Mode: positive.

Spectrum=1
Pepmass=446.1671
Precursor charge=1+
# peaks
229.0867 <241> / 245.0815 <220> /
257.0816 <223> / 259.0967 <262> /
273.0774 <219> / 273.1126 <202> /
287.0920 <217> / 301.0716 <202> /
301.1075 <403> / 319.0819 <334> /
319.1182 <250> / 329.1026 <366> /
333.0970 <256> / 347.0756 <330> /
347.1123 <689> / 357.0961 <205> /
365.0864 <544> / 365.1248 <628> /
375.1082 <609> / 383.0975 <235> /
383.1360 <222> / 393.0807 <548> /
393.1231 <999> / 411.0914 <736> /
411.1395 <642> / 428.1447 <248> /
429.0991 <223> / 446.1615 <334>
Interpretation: Ion C19H28NO11+, likely [M+NH4]+ of C19H24O11; structure open. RT 46 s.
Annotated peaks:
  229.0867: C14H13O3+
  245.0815: C14H13O4+
  273.1126: C16H17O4+
  287.0920: C16H15O5+
  301.0716: C16H13O6+
  301.1075: C17H17O5+
  319.0819: C16H15O7+
  319.1182: C17H19O6+
  329.1026: C18H17O6+
  333.0970: C17H17O7+
  347.0756: C17H15O8+ (loss of C2H13NO3)
  347.1123: C18H19O7+ (loss of CH9NO4)
  365.0864: C17H17O9+ (loss of C2H11NO2)
  375.1082: C19H19O8+ (loss of H9NO3)
  383.0975: C17H19O10+ (loss of C2H9NO)
  446.1615: C19H28NO11+ precursor

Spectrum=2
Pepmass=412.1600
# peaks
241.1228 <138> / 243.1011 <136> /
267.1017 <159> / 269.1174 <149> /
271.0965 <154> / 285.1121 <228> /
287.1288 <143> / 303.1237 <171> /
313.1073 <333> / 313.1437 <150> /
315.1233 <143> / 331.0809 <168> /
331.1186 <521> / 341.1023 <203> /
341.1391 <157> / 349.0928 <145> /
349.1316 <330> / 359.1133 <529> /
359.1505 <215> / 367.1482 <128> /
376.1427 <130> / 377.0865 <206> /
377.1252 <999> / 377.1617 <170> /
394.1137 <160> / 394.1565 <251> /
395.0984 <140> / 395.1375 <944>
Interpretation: Ion C19H26NO9+, likely [M+NH4]+ of C19H22O9; structure open. RT 177 s.
Annotated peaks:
  241.1228: C16H17O2+
  243.1011: C15H15O3+
  267.1017: C17H15O3+
  269.1174: C17H17O3+
  271.0965: C16H15O4+
  285.1121: C17H17O4+
  287.1288: C17H19O4+
  303.1237: C17H19O5+
  313.1073: C18H17O5+ (loss of CH9NO4)
  315.1233: C18H19O5+ (loss of CH7NO4)
  331.0809: C17H15O7+ (loss of C2H11NO2)
  331.1186: C18H19O6+ (loss of CH7NO3)
  341.1023: C19H17O6+ (loss of H9NO3)
  349.0928: C17H17O8+ (loss of C2H9NO)
  359.1133: C19H19O7+ (loss of 2 H2O + NH3)

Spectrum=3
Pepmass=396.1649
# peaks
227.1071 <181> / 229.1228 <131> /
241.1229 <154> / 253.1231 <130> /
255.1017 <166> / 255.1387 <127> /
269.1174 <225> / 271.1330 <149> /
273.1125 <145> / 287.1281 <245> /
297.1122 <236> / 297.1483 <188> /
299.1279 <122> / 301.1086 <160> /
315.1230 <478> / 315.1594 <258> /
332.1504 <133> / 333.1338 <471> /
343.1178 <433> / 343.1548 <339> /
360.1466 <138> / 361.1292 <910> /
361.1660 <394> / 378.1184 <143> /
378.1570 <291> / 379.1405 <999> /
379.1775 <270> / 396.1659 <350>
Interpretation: Ion C19H26NO8+, likely [M+NH4]+ of C19H22O8; structure open. RT 247 s.
Annotated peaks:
  227.1071: C15H15O2+
  229.1228: C15H17O2+
  241.1229: C16H17O2+
  253.1231: C17H17O2+
  255.1017: C16H15O3+
  255.1387: C17H19O2+
  269.1174: C17H17O3+
  271.1330: C17H19O3+
  273.1125: C16H17O4+
  287.1281: C17H19O4+
  297.1122: C18H17O4+ (loss of CH9NO4)
  299.1279: C18H19O4+ (loss of CH7NO4)
  315.1230: C18H19O5+ (loss of CH7NO3)
  332.1504: C18H22NO5+ (loss of CH2O2 + H2O)
  333.1338: C18H21O6+ (loss of CH5NO2)
  343.1178: C19H19O6+ (loss of 2 H2O + NH3)
  361.1292: C19H21O7+ (loss of H2O + NH3)
  396.1659: C19H26NO8+ precursor

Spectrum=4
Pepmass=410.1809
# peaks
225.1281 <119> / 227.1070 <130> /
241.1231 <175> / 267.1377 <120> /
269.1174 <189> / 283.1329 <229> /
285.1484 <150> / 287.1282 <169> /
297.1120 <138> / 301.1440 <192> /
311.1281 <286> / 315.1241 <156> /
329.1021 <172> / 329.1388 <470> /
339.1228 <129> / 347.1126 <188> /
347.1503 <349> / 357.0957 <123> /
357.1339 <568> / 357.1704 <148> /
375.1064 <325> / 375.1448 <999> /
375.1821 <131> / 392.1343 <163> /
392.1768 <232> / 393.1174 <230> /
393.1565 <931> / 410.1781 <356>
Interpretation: Ion C20H28NO8+, likely [M+NH4]+ of C20H24O8; structure open. RT 257 s.
Annotated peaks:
  225.1281: C16H17O+
  227.1070: C15H15O2+
  241.1231: C16H17O2+
  267.1377: C18H19O2+
  269.1174: C17H17O3+
  283.1329: C18H19O3+
  285.1484: C18H21O3+
  287.1282: C17H19O4+
  297.1120: C18H17O4+
  301.1440: C18H21O4+
  311.1281: C19H19O4+ (loss of CH9NO4)
  315.1241: C18H19O5+ (loss of C2H9NO3)
  329.1021: C18H17O6+ (loss of C2H11NO2)
  329.1388: C19H21O5+ (loss of CH7NO3)
  339.1228: C20H19O5+ (loss of H9NO3)
  347.1126: C18H19O7+ (loss of C2H9NO)
  347.1503: C19H23O6+ (loss of CH5NO2)
  357.1339: C20H21O6+ (loss of 2 H2O + NH3)
  375.1448: C20H23O7+ (loss of H2O + NH3)
  410.1781: C20H28NO8+ precursor

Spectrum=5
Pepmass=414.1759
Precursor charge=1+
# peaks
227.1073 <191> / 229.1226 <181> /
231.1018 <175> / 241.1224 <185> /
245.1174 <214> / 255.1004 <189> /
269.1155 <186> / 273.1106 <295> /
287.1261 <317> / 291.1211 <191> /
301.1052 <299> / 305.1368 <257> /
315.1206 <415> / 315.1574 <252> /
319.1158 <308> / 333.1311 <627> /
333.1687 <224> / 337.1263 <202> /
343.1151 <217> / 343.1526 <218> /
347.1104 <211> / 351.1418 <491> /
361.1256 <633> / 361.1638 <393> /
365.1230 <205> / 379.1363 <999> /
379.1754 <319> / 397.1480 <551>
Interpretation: Composition C19H28NO9+; not identified further. This ion alone may not settle the call. RT 284 s.

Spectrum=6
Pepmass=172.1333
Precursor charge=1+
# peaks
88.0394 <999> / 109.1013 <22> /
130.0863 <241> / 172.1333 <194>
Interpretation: Ion C9H18NO2+, likely [M+H]+ of C9H17NO2; structure open. RT 342 s.
Annotated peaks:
  88.0394: C3H6NO2+ (loss of C6H12)
  130.0863: C6H12NO2+ (loss of C3H6)
  172.1333: C9H18NO2+ precursor

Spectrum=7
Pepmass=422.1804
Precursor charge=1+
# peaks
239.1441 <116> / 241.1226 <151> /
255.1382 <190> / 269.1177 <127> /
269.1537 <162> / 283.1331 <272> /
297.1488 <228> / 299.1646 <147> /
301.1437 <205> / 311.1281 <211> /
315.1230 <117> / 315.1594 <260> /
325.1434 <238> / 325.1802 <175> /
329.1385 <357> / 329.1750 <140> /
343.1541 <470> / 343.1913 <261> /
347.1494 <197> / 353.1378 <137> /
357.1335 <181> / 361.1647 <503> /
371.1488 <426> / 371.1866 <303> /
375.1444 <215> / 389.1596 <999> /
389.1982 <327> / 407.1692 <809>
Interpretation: Likely metal adduct ion. RT 369 s.

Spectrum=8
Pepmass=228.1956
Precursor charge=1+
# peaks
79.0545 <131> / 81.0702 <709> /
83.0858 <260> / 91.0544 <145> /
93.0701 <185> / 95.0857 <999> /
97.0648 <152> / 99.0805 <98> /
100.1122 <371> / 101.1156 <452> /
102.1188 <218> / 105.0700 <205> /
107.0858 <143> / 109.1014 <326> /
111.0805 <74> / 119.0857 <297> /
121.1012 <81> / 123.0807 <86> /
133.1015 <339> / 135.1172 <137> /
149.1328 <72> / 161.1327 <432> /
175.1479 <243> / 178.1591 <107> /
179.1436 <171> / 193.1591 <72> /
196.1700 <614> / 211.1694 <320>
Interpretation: Mass differences fit NH3 to 211.1694, CH4O to 196.1700. Tentative formulas, best first: C13H26NO2+, score 0.78. The first would be C13H25NO2 as [M+H]+. If C13H26NO2+: assigned ions: 211.1694 C13H23O2+, 196.1700 C12H22NO+, 193.1591 C13H21O+, 179.1436 C12H19O+, 178.1591 C12H20N+, 175.1479 C13H19+, 161.1327 C12H17+, 149.1328 C11H17+, 135.1172 C10H15+, 133.1015 C10H13+, 123.0807 C8H11O+, 121.1012 C9H13+, 119.0857 C9H11+, 111.0805 C7H11O+, 109.1014 C8H13+, 107.0858 C8H11+, 105.0700 C8H9+, 100.1122 C6H14N+, 99.0805 C6H11O+, 97.0648 C6H9O+, 95.0857 C7H11+, 93.0701 C7H9+, 91.0544 C7H7+, 83.0858 C6H11+, 81.0702 C6H9+, 79.0545 C6H7+. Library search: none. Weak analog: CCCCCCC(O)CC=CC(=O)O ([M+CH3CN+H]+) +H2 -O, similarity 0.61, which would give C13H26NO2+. RT 504 s.

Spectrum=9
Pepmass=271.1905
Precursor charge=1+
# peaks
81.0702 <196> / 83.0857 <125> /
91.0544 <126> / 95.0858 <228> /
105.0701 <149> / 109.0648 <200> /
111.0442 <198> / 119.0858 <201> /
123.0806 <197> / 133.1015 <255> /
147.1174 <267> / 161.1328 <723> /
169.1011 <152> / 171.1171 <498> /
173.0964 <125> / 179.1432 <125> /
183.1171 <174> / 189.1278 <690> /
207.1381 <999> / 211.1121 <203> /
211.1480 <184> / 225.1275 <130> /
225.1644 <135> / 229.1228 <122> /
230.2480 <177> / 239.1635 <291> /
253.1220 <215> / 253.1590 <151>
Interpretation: Ion C15H27O4+, likely [M+H]+ of C15H26O4; structure open. RT 534 s.
Annotated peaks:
  81.0702: C6H9+
  83.0857: C6H11+
  91.0544: C7H7+
  95.0858: C7H11+
  105.0701: C8H9+
  109.0648: C7H9O+
  111.0442: C6H7O2+
  119.0858: C9H11+
  123.0806: C8H11O+
  133.1015: C10H13+
  147.1174: C11H15+
  161.1328: C12H17+
  169.1011: C13H13+
  171.1171: C13H15+
  173.0964: C12H13O+ (loss of C3H14O3)
  179.1432: C12H19O+ (loss of C3H8O3)
  183.1171: C14H15+ (loss of CH12O4)
  189.1278: C13H17O+ (loss of C2H10O3)
  207.1381: C13H19O2+ (loss of C2H8O2)
  239.1635: C14H23O3+ (loss of CH4O)

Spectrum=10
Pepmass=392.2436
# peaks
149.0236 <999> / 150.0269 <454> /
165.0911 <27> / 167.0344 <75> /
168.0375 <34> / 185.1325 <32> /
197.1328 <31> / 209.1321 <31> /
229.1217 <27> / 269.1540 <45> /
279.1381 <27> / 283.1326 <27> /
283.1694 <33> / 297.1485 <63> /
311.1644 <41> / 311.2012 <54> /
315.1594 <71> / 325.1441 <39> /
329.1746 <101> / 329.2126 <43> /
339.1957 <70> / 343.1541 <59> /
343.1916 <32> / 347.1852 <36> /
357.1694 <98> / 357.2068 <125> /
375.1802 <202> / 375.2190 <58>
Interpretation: Tentative composition C22H34NO5+. RT 543 s.
Annotated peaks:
  149.0236: C8H5O3+
  167.0344: C8H7O4+
  297.1485: C19H21O3+ (loss of C3H13NO2)
  311.1644: C20H23O3+ (loss of C2H11NO2)
  311.2012: C21H27O2+ (loss of CH7NO3)
  315.1594: C19H23O4+ (loss of C3H11NO)
  329.1746: C20H25O4+ (loss of C2H9NO)
  339.1957: C22H27O3+ (loss of 2 H2O + NH3)
  357.2068: C22H29O4+ (loss of H2O + NH3)

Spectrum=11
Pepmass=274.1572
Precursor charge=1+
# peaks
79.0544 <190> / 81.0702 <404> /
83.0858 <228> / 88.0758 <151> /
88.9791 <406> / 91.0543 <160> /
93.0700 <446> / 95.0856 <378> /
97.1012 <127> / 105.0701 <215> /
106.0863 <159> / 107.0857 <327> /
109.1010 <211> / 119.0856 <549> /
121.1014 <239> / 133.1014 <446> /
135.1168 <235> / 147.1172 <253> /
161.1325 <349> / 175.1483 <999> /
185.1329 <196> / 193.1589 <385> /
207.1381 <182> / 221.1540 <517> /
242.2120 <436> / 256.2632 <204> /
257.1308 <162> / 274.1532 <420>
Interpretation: Mass differences fit NH3 to 257.1308. Small ions: 147.1172 C11H15+, 135.1168 C10H15+, 133.1014 C10H13+, 121.1014 C9H13+, 119.0856 C9H11+, 109.1010 C8H13+, 107.0857 C8H11+, 106.0863 C4H12NO2+, 105.0701 C8H9+, 97.1012 C7H13+, 95.0856 C7H11+, 93.0700 C7H9+, 91.0543 C7H7+, 88.0758 C4H10NO+, 83.0858 C6H11+, 81.0702 C6H9+, 79.0544 C6H7+. Formula: undetermined. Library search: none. RT 551 s.

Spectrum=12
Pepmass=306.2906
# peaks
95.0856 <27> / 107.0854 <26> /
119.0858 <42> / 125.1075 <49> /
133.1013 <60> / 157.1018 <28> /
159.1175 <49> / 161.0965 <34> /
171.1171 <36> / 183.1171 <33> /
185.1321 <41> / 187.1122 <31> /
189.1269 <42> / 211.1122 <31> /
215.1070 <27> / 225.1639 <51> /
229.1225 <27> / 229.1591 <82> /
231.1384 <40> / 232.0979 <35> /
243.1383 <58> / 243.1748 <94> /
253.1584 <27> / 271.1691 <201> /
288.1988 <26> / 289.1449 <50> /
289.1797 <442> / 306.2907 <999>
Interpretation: Small ions: 133.1013 C10H13+, 125.1075 C7H13N2+, 119.0858 C9H11+, 107.0854 C8H11+, 95.0856 C7H11+. Formula: undetermined. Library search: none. RT 556 s.

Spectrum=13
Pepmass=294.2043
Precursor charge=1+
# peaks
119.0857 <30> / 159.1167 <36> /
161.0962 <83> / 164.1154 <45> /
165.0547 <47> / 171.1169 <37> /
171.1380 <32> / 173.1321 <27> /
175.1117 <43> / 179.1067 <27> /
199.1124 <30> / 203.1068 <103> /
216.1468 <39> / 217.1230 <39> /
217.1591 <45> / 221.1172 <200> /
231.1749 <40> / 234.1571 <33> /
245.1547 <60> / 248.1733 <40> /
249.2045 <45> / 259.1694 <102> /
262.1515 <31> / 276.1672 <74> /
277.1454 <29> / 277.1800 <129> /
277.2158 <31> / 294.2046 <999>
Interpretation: Composition C15H29NNaO3+; not identified further. This ion alone may not settle the call. RT 570 s.

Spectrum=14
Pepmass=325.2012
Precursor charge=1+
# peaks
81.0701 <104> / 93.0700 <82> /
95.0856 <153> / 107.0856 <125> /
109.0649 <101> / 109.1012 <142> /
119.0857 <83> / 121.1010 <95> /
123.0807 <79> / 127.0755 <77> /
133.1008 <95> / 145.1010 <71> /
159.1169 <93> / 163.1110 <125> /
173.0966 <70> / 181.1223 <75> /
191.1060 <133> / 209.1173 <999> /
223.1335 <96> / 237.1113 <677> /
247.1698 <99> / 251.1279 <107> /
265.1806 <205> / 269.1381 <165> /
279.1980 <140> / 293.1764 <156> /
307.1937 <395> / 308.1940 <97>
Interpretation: Ion C18H29O5+, likely [M+H]+ of C18H28O5; structure open. RT 580 s.
Annotated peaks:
  81.0701: C6H9+
  93.0700: C7H9+
  95.0856: C7H11+
  107.0856: C8H11+
  109.0649: C7H9O+
  109.1012: C8H13+
  119.0857: C9H11+
  121.1010: C9H13+
  123.0807: C8H11O+
  127.0755: C7H11O2+
  133.1008: C10H13+
  145.1010: C11H13+
  159.1169: C12H15+
  163.1110: C11H15O+
  173.0966: C12H13O+
  181.1223: C11H17O2+
  191.1060: C12H15O2+
  209.1173: C12H17O3+
  223.1335: C13H19O3+
  247.1698: C16H23O2+ (loss of C2H6O3)
  251.1279: C14H19O4+ (loss of C4H10O)
  265.1806: C16H25O3+ (loss of C2H4O2)
  269.1381: C14H21O5+ (loss of C4H8)

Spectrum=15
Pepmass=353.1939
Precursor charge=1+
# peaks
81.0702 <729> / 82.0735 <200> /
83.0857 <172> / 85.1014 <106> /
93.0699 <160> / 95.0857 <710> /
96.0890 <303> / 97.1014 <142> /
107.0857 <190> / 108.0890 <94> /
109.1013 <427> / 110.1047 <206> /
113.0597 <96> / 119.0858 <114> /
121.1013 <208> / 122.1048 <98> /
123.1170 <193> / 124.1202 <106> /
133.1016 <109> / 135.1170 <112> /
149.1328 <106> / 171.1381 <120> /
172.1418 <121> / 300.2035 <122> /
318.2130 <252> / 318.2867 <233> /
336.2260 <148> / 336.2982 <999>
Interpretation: Ion C17H30NaO6+, likely [M+Na]+ of C17H30O6; structure open. Likely class: Fatty Acyls. This ion alone may not settle the call. RT 582 s.
Annotated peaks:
  81.0702: C6H9+
  83.0857: C6H11+
  85.1014: C6H13+
  93.0699: C7H9+
  95.0857: C7H11+
  97.1014: C7H13+
  107.0857: C8H11+
  109.1013: C8H13+
  113.0597: C6H9O2+
  119.0858: C9H11+
  121.1013: C9H13+
  123.1170: C9H15+
  133.1016: C10H13+
  135.1170: C10H15+
  149.1328: C11H17+
  171.1381: C10H19O2+

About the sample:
Source given for the study: Ocean Environmental Samples
MS platform: Q Exactive
Sample metadata: method: Q Exactive LC-MS
Title: 220420 PlumesBlooms EnvMetabOrbi
Accession: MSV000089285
